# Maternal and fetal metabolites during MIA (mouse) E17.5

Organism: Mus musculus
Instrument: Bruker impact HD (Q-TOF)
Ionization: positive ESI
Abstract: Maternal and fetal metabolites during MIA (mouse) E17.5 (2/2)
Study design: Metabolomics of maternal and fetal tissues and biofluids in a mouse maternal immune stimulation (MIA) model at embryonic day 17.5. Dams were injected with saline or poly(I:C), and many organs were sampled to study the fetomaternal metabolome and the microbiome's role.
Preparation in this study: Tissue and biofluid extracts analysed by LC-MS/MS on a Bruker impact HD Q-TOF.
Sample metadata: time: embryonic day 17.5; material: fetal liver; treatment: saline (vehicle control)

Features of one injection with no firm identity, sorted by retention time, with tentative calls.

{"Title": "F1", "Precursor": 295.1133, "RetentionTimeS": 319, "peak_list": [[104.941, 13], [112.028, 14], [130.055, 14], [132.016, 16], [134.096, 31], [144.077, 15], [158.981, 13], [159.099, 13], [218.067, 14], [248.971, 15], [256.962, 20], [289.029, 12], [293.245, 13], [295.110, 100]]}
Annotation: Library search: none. No confident formula. Small ions: 134.096 C9H12N+.

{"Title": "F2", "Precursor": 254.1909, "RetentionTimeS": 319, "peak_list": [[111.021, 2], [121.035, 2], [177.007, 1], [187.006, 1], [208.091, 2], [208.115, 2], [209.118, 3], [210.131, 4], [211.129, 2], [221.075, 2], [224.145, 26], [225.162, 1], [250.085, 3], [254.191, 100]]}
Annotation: Tentative composition C18H24N+. Confidence 0.83.
Peak assignments: 224.145 C16H18N+ (loss of C2H6) | 225.162 C17H21+ (loss of CH3N) | 254.191 C18H24N+ (precursor)

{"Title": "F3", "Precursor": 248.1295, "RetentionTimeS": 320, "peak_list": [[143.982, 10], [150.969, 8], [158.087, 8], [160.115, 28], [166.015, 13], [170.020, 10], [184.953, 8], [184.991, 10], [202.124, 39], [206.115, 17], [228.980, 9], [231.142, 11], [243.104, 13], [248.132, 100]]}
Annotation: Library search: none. No confident formula. Precursor loses CH2O2 to 202.124.

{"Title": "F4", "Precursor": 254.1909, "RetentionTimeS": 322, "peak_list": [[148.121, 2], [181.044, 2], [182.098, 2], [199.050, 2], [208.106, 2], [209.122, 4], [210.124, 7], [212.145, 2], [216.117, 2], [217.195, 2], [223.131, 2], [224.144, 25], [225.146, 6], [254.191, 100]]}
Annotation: Tentative composition C18H24N+. Confidence 0.82.
Peak assignments: 224.144 C16H18N+ (loss of C2H6) | 254.191 C18H24N+ (precursor)

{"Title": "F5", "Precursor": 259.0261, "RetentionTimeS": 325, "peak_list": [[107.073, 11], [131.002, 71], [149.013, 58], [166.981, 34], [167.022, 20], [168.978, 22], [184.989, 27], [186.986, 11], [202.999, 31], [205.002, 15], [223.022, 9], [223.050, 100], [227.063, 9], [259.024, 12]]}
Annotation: Reads as metal adduct ion. Confidence 0.63.

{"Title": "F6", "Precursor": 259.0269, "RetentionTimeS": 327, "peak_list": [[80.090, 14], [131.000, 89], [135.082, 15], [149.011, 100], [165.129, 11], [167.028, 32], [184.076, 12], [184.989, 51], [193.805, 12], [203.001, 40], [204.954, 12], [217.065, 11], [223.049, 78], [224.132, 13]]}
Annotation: Reads as iron adduct ion (FeC9H15O5+). Confidence 0.80.

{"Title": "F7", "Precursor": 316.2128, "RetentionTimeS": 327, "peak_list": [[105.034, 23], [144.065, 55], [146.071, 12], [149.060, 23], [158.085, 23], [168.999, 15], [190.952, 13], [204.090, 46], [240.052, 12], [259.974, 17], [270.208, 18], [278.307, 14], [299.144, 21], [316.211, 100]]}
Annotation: Tentative composition C16H30NO5+.

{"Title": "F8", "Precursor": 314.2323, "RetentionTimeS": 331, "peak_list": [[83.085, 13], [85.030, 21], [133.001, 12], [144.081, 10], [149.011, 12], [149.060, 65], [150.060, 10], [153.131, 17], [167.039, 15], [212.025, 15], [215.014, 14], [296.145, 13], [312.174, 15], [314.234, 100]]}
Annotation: Tentative composition C17H32NO4+. This scan alone may not settle the call.

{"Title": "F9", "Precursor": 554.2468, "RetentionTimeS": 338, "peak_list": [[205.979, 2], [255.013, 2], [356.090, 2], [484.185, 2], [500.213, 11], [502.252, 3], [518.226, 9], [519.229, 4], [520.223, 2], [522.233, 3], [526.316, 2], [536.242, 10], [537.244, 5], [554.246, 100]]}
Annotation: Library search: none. No confident formula. Precursor loses 2 H2O to 518.226, 3 H2O to 500.213.

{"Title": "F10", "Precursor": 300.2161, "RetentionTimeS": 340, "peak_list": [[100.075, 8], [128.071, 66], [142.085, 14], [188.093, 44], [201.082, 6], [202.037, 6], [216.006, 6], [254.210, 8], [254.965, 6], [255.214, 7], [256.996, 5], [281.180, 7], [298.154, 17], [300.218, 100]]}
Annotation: Ion C16H30NO4+, likely [M+H]+ of C16H29NO4; structure open. Confidence 0.81.
Peak assignments: 100.075 C5H10NO+ | 128.071 C6H10NO2+ | 188.093 C8H14NO4+ | 254.210 C15H28NO2+ (loss of CH2O2) | 300.218 C16H30NO4+ (precursor)

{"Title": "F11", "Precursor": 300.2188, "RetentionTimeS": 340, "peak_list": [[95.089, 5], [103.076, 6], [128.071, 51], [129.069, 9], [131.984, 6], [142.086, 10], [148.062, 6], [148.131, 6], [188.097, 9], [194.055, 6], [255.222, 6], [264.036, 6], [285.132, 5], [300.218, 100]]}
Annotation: Ion C16H30NO4+, likely [M+H]+ of C16H29NO4; structure open. This scan alone may not settle the call. Confidence 0.75.
Peak assignments: 103.076 C5H11O2+ | 128.071 C6H10NO2+ | 129.069 C10H9+ | 142.086 C7H12NO2+ | 148.062 C5H10NO4+ | 300.218 C16H30NO4+ (precursor)

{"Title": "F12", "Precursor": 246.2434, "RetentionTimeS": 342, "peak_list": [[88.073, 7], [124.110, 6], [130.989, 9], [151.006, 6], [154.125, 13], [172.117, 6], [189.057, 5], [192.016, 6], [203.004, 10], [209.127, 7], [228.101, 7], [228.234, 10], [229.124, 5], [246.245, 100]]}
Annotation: Tentative composition C14H32NO2+.

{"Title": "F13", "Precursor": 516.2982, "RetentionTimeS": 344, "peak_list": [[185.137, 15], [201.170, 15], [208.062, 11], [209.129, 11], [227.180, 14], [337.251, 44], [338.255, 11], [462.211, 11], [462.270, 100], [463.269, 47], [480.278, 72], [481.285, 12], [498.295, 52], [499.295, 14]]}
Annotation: [M+H]+ of C26H45NO7S; probably Taurocholic acid, CC(CCC(=O)NCCS(=O)(=O)O)C1CCC2C3C(O)CC4CC(O)CCC4(C)C3CC(O)C12C or a near isomer. Class: Steroids and steroid derivatives. Confidence 0.87.
Ranked candidates for C26H45NO7S [M+H]+: 0.46 Taurocholic acid, CC(CCC(=O)NCCS(=O)(=O)O)C1CCC2C3C(O)CC4CC(O)CCC4(C)C3CC(O)C12C | 0.09 CC(CCC(=O)NCCS(=O)(=O)O)C1CCC2C3(O)CCC4CC(O)CCC4(C)C3CC(O)C12C | 0.05 taurohyocholic acid, CC(CCC(=O)NCCS(=O)(=O)O)C1CCC2C3C(O)C(O)C4CC(O)CCC4(C)C3CCC12C | 0.40 none of these
Peak assignments: 185.137 C11H21S+ | 208.062 C10H10NO4+ | 227.180 C17H23+ | 337.251 C24H33O+ | 462.270 C26H40NO4S+ (loss of 3 H2O) | 463.269 C23H43O7S+ (loss of C3H3N) | 480.278 C26H42NO5S+ (loss of 2 H2O)

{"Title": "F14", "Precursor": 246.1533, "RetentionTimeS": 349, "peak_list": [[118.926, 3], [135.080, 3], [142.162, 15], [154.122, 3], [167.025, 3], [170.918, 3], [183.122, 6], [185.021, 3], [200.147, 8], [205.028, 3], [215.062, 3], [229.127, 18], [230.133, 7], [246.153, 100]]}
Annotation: Tentative composition C12H24NO2S+. This scan alone may not settle the call.

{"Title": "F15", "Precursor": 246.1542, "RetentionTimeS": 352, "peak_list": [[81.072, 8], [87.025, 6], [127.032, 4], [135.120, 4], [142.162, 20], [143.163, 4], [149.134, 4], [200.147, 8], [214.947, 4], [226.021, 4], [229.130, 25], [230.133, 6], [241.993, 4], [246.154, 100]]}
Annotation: Tentative composition C12H24NO2S+. This scan alone may not settle the call.

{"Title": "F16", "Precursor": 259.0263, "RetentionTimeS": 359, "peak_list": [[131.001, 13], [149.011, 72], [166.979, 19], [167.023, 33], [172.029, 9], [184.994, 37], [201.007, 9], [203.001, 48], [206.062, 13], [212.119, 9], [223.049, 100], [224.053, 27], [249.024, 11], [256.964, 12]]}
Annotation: Reads as metal adduct ion. Confidence 0.63.

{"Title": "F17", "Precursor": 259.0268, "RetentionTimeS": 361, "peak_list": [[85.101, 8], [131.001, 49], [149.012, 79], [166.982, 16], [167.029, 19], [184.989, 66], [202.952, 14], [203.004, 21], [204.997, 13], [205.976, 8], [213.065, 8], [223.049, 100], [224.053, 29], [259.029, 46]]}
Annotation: Reads as iron adduct ion (FeC9H15O5+). Confidence 0.80.

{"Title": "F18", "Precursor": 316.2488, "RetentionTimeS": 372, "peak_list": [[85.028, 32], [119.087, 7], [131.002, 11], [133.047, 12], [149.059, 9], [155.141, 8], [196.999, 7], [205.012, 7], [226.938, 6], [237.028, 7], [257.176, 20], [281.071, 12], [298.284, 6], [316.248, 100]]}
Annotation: Tentative composition C17H34NO4+.

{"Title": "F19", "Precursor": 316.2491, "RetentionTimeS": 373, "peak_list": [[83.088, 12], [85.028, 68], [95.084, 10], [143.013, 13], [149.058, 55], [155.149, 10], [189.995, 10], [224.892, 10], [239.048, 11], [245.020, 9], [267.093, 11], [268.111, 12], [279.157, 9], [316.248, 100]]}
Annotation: Tentative composition C17H34NO4+.

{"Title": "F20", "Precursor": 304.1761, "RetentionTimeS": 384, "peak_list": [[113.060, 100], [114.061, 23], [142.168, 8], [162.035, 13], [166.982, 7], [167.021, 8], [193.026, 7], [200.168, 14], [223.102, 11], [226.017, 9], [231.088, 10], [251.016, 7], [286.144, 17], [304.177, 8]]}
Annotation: Tentative composition C14H26NO6+. Confidence 0.58.
Peak assignments: 113.060 C6H9O2+ | 231.088 C10H15O6+ (loss of C4H11N) | 304.177 C14H26NO6+ (precursor)

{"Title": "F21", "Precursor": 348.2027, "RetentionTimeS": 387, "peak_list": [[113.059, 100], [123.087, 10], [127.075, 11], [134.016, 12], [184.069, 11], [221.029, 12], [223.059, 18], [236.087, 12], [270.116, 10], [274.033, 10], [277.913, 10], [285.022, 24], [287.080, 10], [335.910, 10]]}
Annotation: Tentative composition C16H30NO7+. Confidence 0.53.
Ranked candidates for C16H26O7 [M+NH4]+: 0.38 Tetraethylene glycol dimethacrylate, C=C(C)C(=O)OCCOCCOCCOCCOC(=O)C(=C)C | 0.62 none of these
Peak assignments: 113.059 C6H9O2+ | 127.075 C7H11O2+

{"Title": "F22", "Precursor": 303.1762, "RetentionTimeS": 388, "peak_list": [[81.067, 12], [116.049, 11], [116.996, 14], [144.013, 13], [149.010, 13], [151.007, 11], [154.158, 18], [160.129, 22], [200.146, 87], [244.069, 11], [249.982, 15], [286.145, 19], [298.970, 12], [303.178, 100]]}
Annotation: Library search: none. No confident formula. Small ions: 154.158 C10H20N+.

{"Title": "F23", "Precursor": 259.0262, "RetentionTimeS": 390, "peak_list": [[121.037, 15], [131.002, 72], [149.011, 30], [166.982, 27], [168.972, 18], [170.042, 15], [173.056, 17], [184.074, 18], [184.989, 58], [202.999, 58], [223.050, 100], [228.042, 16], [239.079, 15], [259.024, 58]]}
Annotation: Reads as iron adduct ion (FeC9H15O5+). This scan alone may not settle the call. Confidence 0.78.

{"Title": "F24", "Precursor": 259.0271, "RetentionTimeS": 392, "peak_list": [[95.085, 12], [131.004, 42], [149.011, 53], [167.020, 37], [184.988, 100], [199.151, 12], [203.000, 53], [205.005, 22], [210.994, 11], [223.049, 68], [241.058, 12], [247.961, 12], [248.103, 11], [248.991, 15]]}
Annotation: Reads as metal adduct ion. Confidence 0.63.

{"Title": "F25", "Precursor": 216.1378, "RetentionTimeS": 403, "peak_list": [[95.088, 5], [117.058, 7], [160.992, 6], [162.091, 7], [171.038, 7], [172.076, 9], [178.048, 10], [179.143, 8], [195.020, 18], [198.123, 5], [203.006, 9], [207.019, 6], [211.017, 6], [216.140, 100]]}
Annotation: Tentative composition C14H18NO+. This scan alone may not settle the call.

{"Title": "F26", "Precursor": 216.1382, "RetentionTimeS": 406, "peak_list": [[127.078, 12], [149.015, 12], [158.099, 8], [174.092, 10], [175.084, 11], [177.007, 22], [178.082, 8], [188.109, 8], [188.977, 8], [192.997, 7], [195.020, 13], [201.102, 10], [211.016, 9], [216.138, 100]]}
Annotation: Tentative composition C14H18NO+. This scan alone may not settle the call.

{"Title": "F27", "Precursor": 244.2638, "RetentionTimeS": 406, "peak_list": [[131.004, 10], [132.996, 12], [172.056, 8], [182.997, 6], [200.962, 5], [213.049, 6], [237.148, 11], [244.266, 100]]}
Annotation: Tentative composition C15H34NO+.

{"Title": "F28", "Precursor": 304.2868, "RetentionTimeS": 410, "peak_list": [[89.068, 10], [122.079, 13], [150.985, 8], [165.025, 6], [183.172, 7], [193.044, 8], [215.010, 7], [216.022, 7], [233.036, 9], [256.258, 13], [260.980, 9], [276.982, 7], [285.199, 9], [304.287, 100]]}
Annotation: Tentative composition C17H38NO3+. This scan alone may not settle the call.

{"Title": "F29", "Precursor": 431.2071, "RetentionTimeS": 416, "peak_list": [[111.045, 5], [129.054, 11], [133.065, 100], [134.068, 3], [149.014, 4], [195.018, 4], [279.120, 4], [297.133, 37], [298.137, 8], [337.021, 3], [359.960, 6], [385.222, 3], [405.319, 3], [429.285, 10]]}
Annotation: Composition C24H31O7+; not identified further. This scan alone may not settle the call. Confidence 0.90.
Peak assignments: 111.045 C6H7O2+ | 129.054 C6H9O3+ | 133.065 C9H9O+ | 297.133 C15H21O6+
